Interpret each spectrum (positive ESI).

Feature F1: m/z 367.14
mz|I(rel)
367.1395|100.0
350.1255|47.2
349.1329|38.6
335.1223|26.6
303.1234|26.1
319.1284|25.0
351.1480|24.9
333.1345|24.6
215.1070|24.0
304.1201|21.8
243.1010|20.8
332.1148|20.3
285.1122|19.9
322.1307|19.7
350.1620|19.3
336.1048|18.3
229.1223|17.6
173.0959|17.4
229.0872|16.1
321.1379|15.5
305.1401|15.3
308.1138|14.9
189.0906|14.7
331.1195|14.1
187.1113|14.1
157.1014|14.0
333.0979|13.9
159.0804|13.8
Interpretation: Reads as metal adduct ion. Estimated probability 0.52. Retention time: 227 s.

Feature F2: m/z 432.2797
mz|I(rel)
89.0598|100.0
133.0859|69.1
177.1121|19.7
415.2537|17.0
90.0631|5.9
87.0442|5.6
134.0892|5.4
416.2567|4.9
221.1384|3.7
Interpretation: Low-mass fragments fit 89.0598 C4H9O2+, 87.0442 C4H7O2+. Commonly read as 89.0598 (polyethylene glycol unit), though other structures fit. Retention time: 230 s.

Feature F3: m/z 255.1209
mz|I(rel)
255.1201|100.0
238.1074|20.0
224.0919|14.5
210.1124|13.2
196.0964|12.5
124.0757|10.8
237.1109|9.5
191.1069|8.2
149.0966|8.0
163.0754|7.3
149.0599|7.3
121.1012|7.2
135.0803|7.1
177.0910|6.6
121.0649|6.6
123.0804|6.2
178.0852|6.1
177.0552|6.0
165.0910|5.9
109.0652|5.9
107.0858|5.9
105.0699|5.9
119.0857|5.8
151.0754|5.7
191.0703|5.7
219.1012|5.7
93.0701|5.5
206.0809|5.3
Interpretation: Low-mass fragments fit 121.1012 C9H13+, 119.0857 C9H11+, 105.0699 C8H9+, 93.0701 C7H9+. Retention time: 232 s.

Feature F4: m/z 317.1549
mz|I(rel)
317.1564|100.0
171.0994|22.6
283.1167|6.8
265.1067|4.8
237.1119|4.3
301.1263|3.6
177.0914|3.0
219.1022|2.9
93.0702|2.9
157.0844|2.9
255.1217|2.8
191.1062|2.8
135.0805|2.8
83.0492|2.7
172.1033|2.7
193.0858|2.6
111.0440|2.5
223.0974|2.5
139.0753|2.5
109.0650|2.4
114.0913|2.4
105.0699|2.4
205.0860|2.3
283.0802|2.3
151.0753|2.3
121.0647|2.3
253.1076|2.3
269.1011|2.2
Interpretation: Low-mass fragments fit 105.0699 C8H9+, 93.0702 C7H9+. Retention time: 232 s.

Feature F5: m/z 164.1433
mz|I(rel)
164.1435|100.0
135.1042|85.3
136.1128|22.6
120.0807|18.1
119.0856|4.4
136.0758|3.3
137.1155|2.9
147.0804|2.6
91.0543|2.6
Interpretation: Low-mass fragments fit 136.1128 C9H14N+, 120.0807 C8H10N+, 119.0856 C9H11+. Commonly read as 120.0807 (phenylalanine immonium), though other structures fit. Retention time: 232 s.

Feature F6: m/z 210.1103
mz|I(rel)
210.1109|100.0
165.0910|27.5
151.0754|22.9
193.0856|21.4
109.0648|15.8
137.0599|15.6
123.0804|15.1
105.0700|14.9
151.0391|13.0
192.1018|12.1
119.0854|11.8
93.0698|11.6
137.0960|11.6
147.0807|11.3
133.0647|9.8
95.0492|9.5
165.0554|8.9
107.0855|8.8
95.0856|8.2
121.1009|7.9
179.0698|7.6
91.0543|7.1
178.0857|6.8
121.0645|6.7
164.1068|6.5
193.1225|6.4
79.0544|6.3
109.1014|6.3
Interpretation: Low-mass fragments fit 121.1009 C9H13+, 109.1014 C8H13+, 95.0856 C7H11+. Retention time: 234 s.

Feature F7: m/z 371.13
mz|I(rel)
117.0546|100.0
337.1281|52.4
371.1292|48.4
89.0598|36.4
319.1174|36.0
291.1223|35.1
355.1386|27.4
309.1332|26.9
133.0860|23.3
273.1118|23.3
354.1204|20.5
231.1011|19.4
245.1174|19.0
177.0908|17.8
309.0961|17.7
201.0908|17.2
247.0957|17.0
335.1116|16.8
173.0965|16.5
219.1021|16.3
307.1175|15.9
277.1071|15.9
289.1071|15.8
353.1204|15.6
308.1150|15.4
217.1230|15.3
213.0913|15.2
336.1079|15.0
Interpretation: Low-mass fragments fit 117.0546 C5H9O3+, 89.0598 C4H9O2+. Commonly read as 89.0598 (polyethylene glycol unit), though other structures fit. Retention time: 235 s.

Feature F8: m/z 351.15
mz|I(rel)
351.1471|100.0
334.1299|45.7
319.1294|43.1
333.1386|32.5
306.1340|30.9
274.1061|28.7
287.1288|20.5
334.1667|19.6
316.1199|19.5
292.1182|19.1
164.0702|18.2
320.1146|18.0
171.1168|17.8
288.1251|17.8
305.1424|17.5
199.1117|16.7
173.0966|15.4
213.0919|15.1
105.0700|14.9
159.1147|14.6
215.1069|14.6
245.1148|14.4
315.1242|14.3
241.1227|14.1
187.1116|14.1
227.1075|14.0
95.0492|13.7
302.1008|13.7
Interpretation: Low-mass fragments fit 171.1168 C13H15+, 105.0700 C8H9+. Retention time: 236 s.

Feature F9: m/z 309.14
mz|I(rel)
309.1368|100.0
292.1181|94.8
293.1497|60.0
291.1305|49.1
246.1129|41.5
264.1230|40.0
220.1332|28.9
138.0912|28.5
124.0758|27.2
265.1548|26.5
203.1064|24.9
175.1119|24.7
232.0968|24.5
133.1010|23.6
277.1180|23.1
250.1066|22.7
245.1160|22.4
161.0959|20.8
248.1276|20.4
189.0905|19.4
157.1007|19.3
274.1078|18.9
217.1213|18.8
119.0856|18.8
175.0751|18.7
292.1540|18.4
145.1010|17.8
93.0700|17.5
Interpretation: Low-mass fragments fit 145.1010 C11H13+, 119.0856 C9H11+, 93.0700 C7H9+. Retention time: 236 s.

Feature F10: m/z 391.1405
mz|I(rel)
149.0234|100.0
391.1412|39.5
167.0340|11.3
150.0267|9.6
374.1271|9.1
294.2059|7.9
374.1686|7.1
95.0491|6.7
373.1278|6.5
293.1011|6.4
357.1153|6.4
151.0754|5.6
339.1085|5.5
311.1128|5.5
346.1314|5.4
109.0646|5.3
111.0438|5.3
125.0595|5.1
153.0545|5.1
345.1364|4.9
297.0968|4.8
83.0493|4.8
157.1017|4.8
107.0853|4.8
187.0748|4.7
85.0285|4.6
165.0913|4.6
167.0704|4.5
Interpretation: Not annotated. Retention time: 237 s.

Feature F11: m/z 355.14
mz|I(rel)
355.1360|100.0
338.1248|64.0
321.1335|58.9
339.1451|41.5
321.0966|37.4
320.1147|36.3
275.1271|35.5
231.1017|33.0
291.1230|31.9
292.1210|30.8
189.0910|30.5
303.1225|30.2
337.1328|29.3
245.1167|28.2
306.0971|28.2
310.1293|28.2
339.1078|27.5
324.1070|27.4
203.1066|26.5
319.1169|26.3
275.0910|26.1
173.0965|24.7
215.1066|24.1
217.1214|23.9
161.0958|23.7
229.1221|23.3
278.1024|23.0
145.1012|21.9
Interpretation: Reads as metal adduct ion. Estimated probability 0.67. Retention time: 237 s.

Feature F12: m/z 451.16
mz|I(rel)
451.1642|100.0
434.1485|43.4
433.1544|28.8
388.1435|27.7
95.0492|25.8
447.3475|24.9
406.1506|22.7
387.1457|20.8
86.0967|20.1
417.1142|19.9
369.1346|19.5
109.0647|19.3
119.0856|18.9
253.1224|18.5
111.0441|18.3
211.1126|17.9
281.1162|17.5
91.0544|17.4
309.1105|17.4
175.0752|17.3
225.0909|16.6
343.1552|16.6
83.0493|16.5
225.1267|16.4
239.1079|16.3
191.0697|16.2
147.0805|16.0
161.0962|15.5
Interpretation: Low-mass fragments fit 119.0856 C9H11+, 91.0544 C7H7+, 86.0967 C5H12N+. Commonly read as 91.0544 (benzyl or tropylium), 86.0967 (leucine or isoleucine immonium), though other structures fit. Retention time: 242 s.

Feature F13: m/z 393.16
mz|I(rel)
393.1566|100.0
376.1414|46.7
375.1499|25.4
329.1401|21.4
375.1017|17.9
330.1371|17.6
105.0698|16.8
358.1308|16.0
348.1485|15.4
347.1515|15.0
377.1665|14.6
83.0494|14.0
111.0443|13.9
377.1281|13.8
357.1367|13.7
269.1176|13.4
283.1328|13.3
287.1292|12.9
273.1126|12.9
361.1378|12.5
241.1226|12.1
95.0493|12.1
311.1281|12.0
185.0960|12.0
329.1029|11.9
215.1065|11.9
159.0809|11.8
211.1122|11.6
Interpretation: Low-mass fragments fit 105.0698 C8H9+. Retention time: 242 s.

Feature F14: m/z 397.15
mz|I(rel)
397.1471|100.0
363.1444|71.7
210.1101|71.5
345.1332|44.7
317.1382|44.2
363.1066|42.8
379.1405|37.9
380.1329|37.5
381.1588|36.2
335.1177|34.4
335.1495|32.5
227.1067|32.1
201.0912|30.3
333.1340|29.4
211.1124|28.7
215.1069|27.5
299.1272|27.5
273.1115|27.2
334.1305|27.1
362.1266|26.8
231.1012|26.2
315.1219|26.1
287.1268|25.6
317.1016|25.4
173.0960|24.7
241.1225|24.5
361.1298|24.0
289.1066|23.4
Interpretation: Reads as metal adduct ion. Estimated probability 0.77. Retention time: 247 s.

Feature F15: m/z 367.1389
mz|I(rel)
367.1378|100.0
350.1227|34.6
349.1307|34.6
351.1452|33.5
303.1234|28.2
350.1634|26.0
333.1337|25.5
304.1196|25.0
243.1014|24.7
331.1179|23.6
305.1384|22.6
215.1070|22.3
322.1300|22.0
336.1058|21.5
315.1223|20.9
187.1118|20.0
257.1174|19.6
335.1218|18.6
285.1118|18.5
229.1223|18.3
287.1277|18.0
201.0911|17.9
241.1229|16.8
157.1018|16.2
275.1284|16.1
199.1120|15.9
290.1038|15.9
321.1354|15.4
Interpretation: Reads as metal adduct ion. Estimated probability 0.66. Retention time: 248 s.

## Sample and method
Source given for the study: environmental samples
MS platform: Q Exactive
Preparation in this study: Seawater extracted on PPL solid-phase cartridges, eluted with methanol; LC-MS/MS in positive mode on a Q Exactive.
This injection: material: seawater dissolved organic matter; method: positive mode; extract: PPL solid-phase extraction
Project: Marine DOM Hawaii K-Bay Survey
MassIVE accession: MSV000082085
